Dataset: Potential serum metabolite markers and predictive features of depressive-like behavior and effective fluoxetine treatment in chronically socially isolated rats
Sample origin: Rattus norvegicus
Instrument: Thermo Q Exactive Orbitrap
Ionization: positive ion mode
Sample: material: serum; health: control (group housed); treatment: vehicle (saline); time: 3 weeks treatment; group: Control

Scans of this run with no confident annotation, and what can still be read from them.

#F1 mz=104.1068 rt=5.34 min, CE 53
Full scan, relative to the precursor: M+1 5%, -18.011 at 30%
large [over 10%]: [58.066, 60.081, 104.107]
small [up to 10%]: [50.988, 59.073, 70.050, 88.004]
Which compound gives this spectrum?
[M]+ of C5H14NO; a weak lead is Choline, C[N+](C)(C)CCO or something close to it. (p = 0.61).
Possible structures for C5H14NO [M]+ (probability): Choline, C[N+](C)(C)CCO 0.45 | something else 0.55
Fragment ions: m/z 104.107 precursor | m/z 60.081 C3H10N+ | m/z 58.066 C3H8N+

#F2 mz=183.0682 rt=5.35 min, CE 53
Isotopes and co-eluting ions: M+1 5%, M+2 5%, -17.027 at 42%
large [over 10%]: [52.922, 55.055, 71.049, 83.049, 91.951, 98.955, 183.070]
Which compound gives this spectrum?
Tentative composition C6H15O4S+. (p = 0.74).
Fragment ions: m/z 183.070 precursor | m/z 83.049 C5H7O+ | m/z 71.049 C4H7O+ | m/z 55.055 C4H7+

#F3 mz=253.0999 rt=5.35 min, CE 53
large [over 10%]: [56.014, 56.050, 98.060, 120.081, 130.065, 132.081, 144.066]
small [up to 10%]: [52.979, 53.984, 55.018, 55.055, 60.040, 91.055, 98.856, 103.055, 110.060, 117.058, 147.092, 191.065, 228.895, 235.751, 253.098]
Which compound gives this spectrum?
Tentative composition C12H17N2O2S+. (p = 0.73) The spectrum may be mixed.
Fragment ions: m/z 253.098 precursor | m/z 191.065 C10H11N2S+ | m/z 147.092 C9H11N2+ | m/z 132.081 C9H10N+ | m/z 130.065 C9H8N+ | m/z 120.081 C8H10N+ | m/z 110.060 C6H8NO+ | m/z 103.055 C8H7+ | m/z 98.060 C5H8NO+ | m/z 91.055 C7H7+ | m/z 56.050 C3H6N+ | m/z 56.014 C2H2NO+ | m/z 55.055 C4H7+ | m/z 55.018 C3H3O+

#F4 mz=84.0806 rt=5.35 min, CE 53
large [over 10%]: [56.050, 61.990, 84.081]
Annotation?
The ion is C5H10N+. This scan alone may not settle the call. (p = 0.98) The spectrum may be mixed.
Possible structures (probability): Pentanenitrile, CCCCC#N as [M+H]+ 0.10 | piperidin-2-ol, OC1CCCCN1 as [M+H-H2O]+ 0.03 | piperidin-4-ol, OC1CCNCC1 as [M+H-H2O]+ 0.03 | Prolinol, OCC1CCCN1 as [M+H-H2O]+ 0.03 | Pentanamide, CCCCC(N)=O as [M+H-H2O]+ 0.03 | something else 0.78
Fragment ions: m/z 84.081 precursor | m/z 56.050 C3H6N+

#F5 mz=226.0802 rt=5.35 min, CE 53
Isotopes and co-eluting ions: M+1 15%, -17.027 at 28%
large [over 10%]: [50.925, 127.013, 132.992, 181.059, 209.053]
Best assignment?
Tentative composition C12H15ClNO+. What was isolated is the M+2 isotope of that ion.

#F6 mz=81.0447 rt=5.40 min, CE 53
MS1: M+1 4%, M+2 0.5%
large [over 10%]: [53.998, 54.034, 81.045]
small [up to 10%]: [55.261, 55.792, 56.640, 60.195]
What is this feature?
C4H5N2+; most likely C4H4N2 as [M+H]+. No structure assigned. (p = 0.88).
Possible structures for C4H4N2 [M+H]+ (probability): Pyrimidine, c1cncnc1 0.29 | Pyridazine, c1ccnnc1 0.07 | Pyrazine, c1cnccn1 0.07 | something else 0.57
Fragment ions: m/z 81.045 precursor | m/z 54.034 C3H4N+

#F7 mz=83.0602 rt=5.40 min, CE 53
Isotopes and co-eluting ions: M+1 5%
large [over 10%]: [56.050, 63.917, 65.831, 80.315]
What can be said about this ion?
The ion is C4H7N2+. This scan alone may not settle the call. (p = 0.98).
Possible structures for C4H6N2 [M+H]+ (probability): Fomepizole, Cc1cn[nH]c1 0.19 | 1-Methylimidazole, Cn1ccnc1 0.05 | something else 0.76
Fragment ions: m/z 56.050 C3H6N+

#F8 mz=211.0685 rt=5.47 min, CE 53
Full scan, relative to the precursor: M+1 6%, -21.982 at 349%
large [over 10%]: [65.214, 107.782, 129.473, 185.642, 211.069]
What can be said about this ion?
The ion is C7H12N2NaO4+. Another ion of the same compound would help confirm this. Much of the strong signal is not assigned to this ion.

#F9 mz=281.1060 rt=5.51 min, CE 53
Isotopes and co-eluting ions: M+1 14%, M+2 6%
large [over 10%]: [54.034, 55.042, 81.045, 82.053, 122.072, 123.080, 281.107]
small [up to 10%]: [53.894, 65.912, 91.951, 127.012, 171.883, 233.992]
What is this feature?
C12H17N4O2S+; most likely C12H16N4O2S as [M+H]+. No structure assigned. (p = 0.73).
Possible structures for C12H16N4O2S [M+H]+ (probability): Cc1ncc(Cn2c(C)c(CCO)sc2=O)c(N)n1 0.50 | something else 0.50
Fragment ions: m/z 281.107 precursor | m/z 123.080 C6H9N3+• | m/z 122.072 C6H8N3+ | m/z 81.045 C4H5N2+ | m/z 54.034 C3H4N+

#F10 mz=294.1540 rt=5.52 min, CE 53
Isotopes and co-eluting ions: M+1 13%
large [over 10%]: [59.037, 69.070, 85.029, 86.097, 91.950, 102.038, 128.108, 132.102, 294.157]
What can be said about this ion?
C12H24NO7+; most likely C12H23NO7 as [M+H]+. No structure assigned. (p = 0.82).
Fragment ions: m/z 294.157 precursor | m/z 132.102 C6H14NO2+ | m/z 128.108 C7H14NO+ | m/z 86.097 C5H12N+ | m/z 85.029 C4H5O2+ | m/z 69.070 C5H9+

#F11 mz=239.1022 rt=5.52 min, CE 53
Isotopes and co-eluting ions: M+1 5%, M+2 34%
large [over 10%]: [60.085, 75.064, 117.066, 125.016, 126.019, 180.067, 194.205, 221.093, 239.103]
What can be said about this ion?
The ion is C13H17ClNO+. What was isolated is the M+1 isotope of that ion.

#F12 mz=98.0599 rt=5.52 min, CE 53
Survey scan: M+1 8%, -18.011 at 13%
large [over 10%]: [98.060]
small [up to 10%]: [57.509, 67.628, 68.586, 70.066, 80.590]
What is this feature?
The ion is C5H8NO+. This scan alone may not settle the call.

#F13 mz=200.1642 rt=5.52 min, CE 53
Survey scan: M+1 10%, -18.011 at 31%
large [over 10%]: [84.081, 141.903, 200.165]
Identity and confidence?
The ion is C11H22NO2+. This scan alone may not settle the call. (p = 0.93).
Fragment ions: m/z 200.165 precursor | m/z 84.081 C5H10N+

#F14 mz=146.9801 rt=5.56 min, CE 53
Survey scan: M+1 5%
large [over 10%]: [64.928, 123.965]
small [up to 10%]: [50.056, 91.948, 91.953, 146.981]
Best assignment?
Reads as inorganic or metal-containing ion. (p = 0.65)

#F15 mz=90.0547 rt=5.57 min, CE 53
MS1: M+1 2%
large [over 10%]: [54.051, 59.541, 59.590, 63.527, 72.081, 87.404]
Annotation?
The ion is C3H8NO2+. This scan alone may not settle the call. Much of the strong signal is not assigned to this ion.

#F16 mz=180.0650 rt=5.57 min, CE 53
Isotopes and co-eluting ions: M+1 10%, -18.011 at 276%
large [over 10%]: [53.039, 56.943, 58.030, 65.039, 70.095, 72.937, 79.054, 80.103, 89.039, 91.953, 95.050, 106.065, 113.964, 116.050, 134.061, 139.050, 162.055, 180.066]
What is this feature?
C9H10NO3+; most likely C9H9NO3 as [M+H]+. No structure assigned. (p = 0.84).
Fragment ions: m/z 180.066 precursor | m/z 162.055 C9H8NO2+ | m/z 134.061 C8H8NO+ | m/z 116.050 C8H6N+ | m/z 106.065 C7H8N+ | m/z 95.050 C6H7O+ | m/z 89.039 C7H5+ | m/z 79.054 C6H7+ | m/z 65.039 C5H5+ | m/z 53.039 C4H5+

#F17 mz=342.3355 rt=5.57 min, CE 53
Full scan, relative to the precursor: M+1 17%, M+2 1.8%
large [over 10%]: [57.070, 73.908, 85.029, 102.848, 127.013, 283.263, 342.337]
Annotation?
[M]+ of C21H44NO2; a weak lead is hexadecanoylcholine, CCCCCCCCCCCCCCCC(=O)OCC[N+](C)(C)C or something close to it. (p = 0.51).
Possible structures for C21H44NO2 [M]+ (probability): hexadecanoylcholine, CCCCCCCCCCCCCCCC(=O)OCC[N+](C)(C)C 0.37 | something else 0.63
Fragment ions: m/z 342.337 precursor | m/z 283.263 C18H35O2+ | m/z 85.029 C4H5O2+ | m/z 57.070 C4H9+

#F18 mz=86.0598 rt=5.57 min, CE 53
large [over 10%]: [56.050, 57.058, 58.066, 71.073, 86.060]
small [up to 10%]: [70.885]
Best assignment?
C4H8NO+; most likely C4H7NO as [M+H]+. No structure assigned. The spectrum may be mixed.

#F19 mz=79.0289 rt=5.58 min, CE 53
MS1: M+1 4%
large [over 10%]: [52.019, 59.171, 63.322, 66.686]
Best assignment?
C4H3N2+; most likely C4H2N2 as [M+H]+. No structure assigned. This scan alone may not settle the call. (p = 0.77).
Fragment ions: m/z 52.019 C3H2N+
